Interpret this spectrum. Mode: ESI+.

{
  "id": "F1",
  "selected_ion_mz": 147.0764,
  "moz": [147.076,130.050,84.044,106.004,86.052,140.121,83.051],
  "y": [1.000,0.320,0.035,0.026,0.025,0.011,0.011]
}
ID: Tentatively Glutamine, NC(=O)CCC(N)C(=O)O (C5H10N2O3, [M+H]+). Class: Carboxylic acids and derivatives.
Candidates for C5H10N2O3 [M+H]+, with the chance of each: Glutamine, NC(=O)CCC(N)C(=O)O, p=0.52; none of these, p=0.48

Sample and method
Acquired on: LTQ Orbitrap Discovery (Thermo Scientific)
Material: standard: Glutamine
Run type: standard
Project: MetaboLights MTBLS20 - GNPS Annotation of the human adult urinary metabolome and metabolite identification using ultra high performance liquid chromatography coupled to a LTQ-Orbitrap mass spectrometer
MassIVE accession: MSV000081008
